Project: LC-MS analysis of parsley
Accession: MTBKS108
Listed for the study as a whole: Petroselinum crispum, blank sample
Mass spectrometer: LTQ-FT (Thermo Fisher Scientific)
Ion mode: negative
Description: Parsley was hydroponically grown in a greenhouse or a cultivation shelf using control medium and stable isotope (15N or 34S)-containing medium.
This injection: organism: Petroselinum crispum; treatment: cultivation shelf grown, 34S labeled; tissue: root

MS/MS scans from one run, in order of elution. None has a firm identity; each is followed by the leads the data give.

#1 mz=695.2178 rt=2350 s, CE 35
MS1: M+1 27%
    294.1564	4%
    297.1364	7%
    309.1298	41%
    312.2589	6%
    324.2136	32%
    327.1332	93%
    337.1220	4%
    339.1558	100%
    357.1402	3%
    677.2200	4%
Ion formula C32H39O17-; adduct and structure open. This scan alone may not settle the call. Much of the strong signal is not assigned to this ion.

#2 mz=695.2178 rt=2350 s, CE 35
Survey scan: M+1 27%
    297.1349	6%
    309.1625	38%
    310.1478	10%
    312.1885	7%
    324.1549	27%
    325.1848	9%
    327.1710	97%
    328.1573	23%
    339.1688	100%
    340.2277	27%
Ion formula C32H39O17-; adduct and structure open. This scan alone may not settle the call.

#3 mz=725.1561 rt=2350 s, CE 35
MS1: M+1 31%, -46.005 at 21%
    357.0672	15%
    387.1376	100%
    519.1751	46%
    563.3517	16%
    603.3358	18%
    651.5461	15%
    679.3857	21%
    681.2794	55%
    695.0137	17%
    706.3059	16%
Ion formula probably C31H33O20-. Much of the strong signal is not assigned to this ion.

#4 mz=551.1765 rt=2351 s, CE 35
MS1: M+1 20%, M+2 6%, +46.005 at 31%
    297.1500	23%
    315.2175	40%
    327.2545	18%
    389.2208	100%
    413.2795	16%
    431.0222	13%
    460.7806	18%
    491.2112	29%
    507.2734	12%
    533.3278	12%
Ion formula probably C26H31O13-. This scan alone may not settle the call. Much of the strong signal is not assigned to this ion.

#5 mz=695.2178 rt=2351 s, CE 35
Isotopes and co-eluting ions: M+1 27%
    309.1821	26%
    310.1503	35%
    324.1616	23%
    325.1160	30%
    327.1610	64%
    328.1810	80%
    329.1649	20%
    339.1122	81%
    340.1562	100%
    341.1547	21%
Ion formula C32H39O17-; adduct and structure open. This scan alone may not settle the call. Much of the strong signal is not assigned to this ion.

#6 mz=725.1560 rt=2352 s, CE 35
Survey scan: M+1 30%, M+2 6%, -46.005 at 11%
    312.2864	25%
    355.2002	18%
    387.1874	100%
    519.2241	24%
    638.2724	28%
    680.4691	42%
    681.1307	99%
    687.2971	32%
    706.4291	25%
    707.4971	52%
Ion formula probably C31H33O20-. Much of the strong signal is not assigned to this ion.

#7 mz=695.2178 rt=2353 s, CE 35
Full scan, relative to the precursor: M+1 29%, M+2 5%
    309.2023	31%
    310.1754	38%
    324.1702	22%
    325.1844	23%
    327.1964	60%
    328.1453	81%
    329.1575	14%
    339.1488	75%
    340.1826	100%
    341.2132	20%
Ion formula C32H39O17-; adduct and structure open. This scan alone may not settle the call.

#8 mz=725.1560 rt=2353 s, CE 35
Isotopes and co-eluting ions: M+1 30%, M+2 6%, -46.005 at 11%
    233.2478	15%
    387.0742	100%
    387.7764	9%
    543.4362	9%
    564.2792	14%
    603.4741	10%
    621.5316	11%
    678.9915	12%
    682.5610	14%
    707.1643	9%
Ion formula probably C31H33O20-. This scan alone may not settle the call.
